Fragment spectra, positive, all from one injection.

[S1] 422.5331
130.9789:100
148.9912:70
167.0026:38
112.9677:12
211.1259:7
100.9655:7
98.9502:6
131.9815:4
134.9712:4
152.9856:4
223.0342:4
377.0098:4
Reads as inorganic or metal-containing ion. Estimated probability 0.80. Retention time: 0.1 min.

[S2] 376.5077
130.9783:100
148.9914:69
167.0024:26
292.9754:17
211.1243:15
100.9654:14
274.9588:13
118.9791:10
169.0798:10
Reads as inorganic or metal-containing ion. This scan alone may not settle the call. Estimated probability 0.78. Retention time: 0.1 min.

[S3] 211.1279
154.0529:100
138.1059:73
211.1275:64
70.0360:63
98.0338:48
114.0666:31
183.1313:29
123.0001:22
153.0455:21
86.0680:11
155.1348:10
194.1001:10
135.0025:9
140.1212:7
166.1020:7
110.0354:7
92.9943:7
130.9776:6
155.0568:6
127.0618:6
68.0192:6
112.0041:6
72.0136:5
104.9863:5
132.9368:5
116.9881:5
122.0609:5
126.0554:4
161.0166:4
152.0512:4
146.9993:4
Low-mass fragments fit 114.0666 C4H8N3O+. Retention time: 0.1 min.

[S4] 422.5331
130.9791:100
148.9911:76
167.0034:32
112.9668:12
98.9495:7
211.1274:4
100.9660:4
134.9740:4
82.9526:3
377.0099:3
Reads as inorganic or metal-containing ion. Estimated probability 0.80. Retention time: 0.1 min.

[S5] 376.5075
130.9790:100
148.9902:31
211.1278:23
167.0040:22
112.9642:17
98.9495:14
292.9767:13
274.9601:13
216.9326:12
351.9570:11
Reads as inorganic or metal-containing ion. Estimated probability 0.80. Retention time: 0.1 min.

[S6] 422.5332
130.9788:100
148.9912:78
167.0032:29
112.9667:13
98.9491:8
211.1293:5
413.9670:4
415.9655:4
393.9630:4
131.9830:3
Reads as inorganic or metal-containing ion. Estimated probability 0.80. Retention time: 0.1 min.

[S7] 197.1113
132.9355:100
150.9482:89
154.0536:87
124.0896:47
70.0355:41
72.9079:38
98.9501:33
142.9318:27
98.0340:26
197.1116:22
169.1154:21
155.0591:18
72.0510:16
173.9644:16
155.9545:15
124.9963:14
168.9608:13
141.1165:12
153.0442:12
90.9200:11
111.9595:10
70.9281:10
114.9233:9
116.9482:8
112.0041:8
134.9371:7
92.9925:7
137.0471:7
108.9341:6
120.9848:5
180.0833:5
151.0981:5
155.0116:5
Mass differences fit CO to 169.1154. Retention time: 0.2 min.

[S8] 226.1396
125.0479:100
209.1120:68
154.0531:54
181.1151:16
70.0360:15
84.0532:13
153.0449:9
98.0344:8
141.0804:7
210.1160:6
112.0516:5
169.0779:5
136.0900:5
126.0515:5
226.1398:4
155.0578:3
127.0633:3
Mass differences fit NH3 to 209.1120. Retention time: 0.3 min.

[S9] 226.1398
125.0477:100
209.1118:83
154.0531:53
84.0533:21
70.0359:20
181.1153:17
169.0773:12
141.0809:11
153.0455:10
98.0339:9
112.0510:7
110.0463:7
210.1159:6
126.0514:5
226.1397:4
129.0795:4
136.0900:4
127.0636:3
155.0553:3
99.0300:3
Mass differences fit NH3 to 209.1118. Retention time: 0.3 min.

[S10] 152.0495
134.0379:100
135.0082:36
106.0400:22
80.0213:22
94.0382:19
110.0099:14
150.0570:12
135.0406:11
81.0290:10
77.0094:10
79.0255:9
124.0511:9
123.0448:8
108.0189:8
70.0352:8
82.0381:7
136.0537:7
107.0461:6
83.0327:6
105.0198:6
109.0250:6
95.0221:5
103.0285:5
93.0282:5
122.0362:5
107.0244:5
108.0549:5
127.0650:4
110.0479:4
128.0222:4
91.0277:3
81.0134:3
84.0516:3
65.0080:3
Mass differences fit H2O to 134.0379. Retention time: 0.3 min.

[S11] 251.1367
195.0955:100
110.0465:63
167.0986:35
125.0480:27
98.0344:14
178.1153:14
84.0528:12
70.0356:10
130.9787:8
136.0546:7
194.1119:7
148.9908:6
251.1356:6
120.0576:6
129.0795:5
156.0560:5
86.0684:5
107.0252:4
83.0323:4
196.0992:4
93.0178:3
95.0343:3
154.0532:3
No annotation. Retention time: 0.5 min.

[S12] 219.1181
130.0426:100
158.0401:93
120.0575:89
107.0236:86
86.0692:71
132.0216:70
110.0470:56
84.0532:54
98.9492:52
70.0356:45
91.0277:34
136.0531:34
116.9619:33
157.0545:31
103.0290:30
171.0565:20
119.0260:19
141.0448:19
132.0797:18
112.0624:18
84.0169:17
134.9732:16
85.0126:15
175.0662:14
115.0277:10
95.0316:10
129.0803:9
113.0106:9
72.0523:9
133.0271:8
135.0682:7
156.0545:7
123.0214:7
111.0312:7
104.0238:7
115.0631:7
Unassigned. Retention time: 0.5 min.

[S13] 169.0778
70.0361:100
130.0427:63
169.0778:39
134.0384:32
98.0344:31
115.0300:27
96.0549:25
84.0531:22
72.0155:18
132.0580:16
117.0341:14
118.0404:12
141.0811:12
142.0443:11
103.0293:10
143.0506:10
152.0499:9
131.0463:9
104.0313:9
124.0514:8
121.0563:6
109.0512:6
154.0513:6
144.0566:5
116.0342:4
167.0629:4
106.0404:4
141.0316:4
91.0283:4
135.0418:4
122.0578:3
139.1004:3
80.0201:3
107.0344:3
Low-mass fragments fit 152.0499 C11H6N+. Retention time: 0.6 min.

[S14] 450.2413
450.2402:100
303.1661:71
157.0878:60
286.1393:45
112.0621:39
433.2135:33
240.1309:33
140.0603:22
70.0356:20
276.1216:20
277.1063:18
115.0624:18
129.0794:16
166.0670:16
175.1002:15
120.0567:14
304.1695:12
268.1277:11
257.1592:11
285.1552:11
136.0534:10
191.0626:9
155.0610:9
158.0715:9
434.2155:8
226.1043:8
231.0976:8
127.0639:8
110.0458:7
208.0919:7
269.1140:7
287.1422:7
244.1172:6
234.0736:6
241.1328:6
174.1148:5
Mass differences fit NH3 to 433.2135. Low-mass fragments fit 158.0715 C9H8N3+. Retention time: 0.6 min.

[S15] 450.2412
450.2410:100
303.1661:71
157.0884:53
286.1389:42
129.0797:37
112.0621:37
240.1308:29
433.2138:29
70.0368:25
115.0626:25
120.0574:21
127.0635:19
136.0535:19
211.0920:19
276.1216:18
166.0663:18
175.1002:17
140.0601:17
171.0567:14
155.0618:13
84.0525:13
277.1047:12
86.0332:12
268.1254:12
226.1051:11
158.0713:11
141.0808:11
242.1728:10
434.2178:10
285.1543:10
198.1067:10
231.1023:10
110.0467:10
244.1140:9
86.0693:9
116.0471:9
Mass differences fit NH3 to 433.2138. Low-mass fragments fit 158.0713 C9H8N3+. Retention time: 0.6 min.

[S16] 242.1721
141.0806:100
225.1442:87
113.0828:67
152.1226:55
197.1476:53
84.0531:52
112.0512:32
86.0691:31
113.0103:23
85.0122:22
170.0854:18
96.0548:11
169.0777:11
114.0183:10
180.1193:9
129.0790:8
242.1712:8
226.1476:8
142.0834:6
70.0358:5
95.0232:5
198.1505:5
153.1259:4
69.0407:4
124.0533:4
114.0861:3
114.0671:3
Mass differences fit NH3 to 225.1442. Retention time: 0.6 min.

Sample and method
Sample origin: Roseomonas sp.
Instrument: impact HD
Preparation in this study: Cultures in TSB extracted by SPE Oasis HLB 96-well plate, eluted with 100% MeOH, resuspended in 80% MeOH with 1 uM amitriptyline. UPLC Kinetex C18 column, Bruker Maxis Impact Q-TOF, ESI positive mode.
Sample metadata: setting: human skin isolate; material: culture extract of skin isolate; extract: SPE HLB, 100% MeOH elution; medium: TSB
Study: Human Skin Microbiome Isolates
Accession: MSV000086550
